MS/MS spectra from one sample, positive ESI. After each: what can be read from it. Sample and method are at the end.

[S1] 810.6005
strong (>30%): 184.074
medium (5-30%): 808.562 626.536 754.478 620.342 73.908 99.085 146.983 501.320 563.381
Probably PC 38:4, C46H84NO8P, as [M+H]+. Eluted at 7.3 min.
Peak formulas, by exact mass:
  184.074 = C5H15NO4P+

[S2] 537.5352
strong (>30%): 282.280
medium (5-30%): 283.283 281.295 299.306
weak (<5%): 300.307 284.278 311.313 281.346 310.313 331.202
[M+H]+ of C34H68N2O2; a weak lead is N-[2-(hexadecanoylamino)ethyl]hexadecanamide, CCCCCCCCCCCCCCCC(=O)NCCNC(=O)CCCCCCCCCCCCCCC or something close to it. This scan alone may not settle the call. Eluted at 7.5 min.
Chance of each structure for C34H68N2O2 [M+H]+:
  N-[2-(hexadecanoylamino)ethyl]hexadecanamide, CCCCCCCCCCCCCCCC(=O)NCCNC(=O)CCCCCCCCCCCCCCC (70%)
  other (30%)
Peak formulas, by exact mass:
  299.306 = C18H39N2O+
  282.280 = C18H36NO+
  281.295 = C18H37N2+

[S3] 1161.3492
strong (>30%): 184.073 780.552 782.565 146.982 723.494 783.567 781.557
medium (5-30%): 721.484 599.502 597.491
No annotation. Eluted at 6.0 min.

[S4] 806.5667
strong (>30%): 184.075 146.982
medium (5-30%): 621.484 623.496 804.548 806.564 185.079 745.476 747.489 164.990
Ion formula probably C46H81NO8P+. This scan alone may not settle the call. Eluted at 6.6 min.

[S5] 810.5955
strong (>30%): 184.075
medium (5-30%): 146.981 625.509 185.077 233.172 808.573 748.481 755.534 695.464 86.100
Probably PC 38:4, C46H84NO8P, as [M+H]+. Eluted at 7.1 min.
Peak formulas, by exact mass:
  695.464 = C39H68O8P+ (C7H17N lost)
  625.509 = C40H67NO4+•
  184.075 = C12H10NO+

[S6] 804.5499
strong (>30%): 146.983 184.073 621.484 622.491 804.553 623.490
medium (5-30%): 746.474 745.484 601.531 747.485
Composition C44H80NNaO8P+; not identified further. Class: Glycerophospholipids. Eluted at 7.2 min.
Peak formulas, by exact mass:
  804.553 = C44H80NNaO8P+ (precursor)
  747.485 = C40H71NNaO8P+•
  746.474 = C40H70NNaO8P+ (C4H10 lost)
  622.491 = C35H70NNaO4P+ (C9H10O4 lost)

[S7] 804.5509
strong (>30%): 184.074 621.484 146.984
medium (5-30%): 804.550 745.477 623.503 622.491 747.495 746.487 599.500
Probably PC 38:7, C46H78NO8P, as [M+H]+. This scan alone may not settle the call. Eluted at 6.6 min.
Peak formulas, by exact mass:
  804.550 = C46H79NO8P+ (precursor)
  747.495 = C43H72O8P+ (C3H7N lost)
  746.487 = C43H71O8P+•
  745.477 = C43H70O8P+ (C3H9N lost)
  599.500 = C39H67O4+
  184.074 = C5H15NO4P+
  146.984 = C4H4O4P+

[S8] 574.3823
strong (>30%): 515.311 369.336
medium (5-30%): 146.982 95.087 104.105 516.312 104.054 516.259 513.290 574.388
Likely formula C28H58NO7P ([M+Na]+, ion C28H58NNaO7P+). Class: Glycerophospholipids. Eluted at 4.6 min.
Peak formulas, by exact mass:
  574.388 = C28H58NNaO7P+ (precursor)
  515.311 = C25H49NaO7P+ (C3H9N lost)
  369.336 = C23H45O3+
  146.982 = C2H5NaO4P+

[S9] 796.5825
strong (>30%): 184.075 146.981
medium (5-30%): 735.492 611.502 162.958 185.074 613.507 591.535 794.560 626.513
Likely formula C45H82NO8P ([M+H]+, ion C45H83NO8P+). Class: Glycerophospholipids. Eluted at 6.2 min.
Peak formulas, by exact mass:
  591.535 = C38H71O4+
  184.075 = C12H10NO+

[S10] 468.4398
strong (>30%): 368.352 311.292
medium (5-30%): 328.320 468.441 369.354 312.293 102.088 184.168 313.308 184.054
Composition C29H58NO3+; not identified further. This scan alone may not settle the call. Eluted at 5.1 min.

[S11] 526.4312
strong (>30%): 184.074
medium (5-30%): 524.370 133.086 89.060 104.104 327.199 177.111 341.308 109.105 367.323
Low-mass fragments fit 133.086 C6H13O3+, 89.060 C4H9O2+. Eluted at 4.9 min.

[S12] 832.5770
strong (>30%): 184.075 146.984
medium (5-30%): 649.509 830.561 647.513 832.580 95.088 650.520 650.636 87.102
Ion formula probably C46H84NNaO8P+. Class: Glycerophospholipids. Another ion of the same compound would help confirm this. Eluted at 6.7 min.
Peak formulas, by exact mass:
  832.580 = C46H84NNaO8P+ (precursor)
  184.075 = C12H10NO+
  146.984 = C4H4O4P+

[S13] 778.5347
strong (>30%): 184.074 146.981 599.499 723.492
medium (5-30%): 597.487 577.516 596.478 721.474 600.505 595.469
[M+H]+ of PC 36:6, C44H76NO8P. This scan alone may not settle the call. Eluted at 5.2 min.
Peak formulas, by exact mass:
  723.492 = C41H72O8P+ (C3H5N lost)
  577.516 = C37H69O4+
  184.074 = C5H15NO4P+

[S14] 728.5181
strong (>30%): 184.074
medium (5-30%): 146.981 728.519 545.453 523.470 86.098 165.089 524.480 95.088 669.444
Ion formula probably C38H76NNaO8P+. Class: Glycerophospholipids. Eluted at 6.3 min.
Peak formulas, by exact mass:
  728.519 = C38H76NNaO8P+ (precursor)
  669.444 = C35H67NaO8P+ (C3H9N lost)
  545.453 = C33H62NaO4+ (C5H14NO4P lost)
  165.089 = C8H14NaO2+
  146.981 = C2H5NaO4P+

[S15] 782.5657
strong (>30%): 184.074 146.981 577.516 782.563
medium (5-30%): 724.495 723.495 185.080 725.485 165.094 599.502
Ion formula probably C42H82NNaO8P+. Class: Glycerophospholipids. Eluted at 7.8 min.
Peak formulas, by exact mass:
  782.563 = C42H82NNaO8P+ (precursor)
  723.495 = C39H73NaO8P+ (C3H9N lost)
  146.981 = C2H5NaO4P+

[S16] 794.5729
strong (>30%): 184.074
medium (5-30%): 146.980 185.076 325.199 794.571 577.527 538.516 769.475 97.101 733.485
Ion formula probably C45H81NO8P+. Eluted at 5.6 min.
Peak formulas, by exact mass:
  794.571 = C45H81NO8P+ (precursor)
  538.516 = C34H68NO3+
  184.074 = C5H15NO4P+
  97.101 = C7H13+

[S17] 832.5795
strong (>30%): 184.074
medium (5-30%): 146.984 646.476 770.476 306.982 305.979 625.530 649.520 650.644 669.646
Likely formula C48H82NO8P ([M+H]+, ion C48H83NO8P+). Class: Glycerophospholipids. This scan alone may not settle the call. Eluted at 6.5 min.
Peak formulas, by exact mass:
  646.476 = C39H67O5P+•
  625.530 = C38H74O4P+
  184.074 = C5H15NO4P+
  146.984 = C4H4O4P+

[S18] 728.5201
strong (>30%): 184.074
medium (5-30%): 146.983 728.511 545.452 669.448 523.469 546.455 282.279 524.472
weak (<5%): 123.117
Ion formula probably C38H76NNaO8P+. Class: Glycerophospholipids. Eluted at 6.7 min.
Peak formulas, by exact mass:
  669.448 = C35H67NaO8P+ (C3H9N lost)
  545.452 = C33H62NaO4+ (C5H14NO4P lost)
  282.279 = C18H36NO+
  123.117 = C9H15+

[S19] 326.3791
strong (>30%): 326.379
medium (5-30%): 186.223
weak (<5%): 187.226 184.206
Composition C22H48N+; not identified further. This scan alone may not settle the call. Eluted at 4.5 min.

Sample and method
Species: Mus musculus
Acquired on: impact
Genotype: ApoE knockout
Material: feces
Title: ApoE-Knockout Mice Hypoxia Antibiotics
Keywords: Fecal, Mouse, Hypoxia
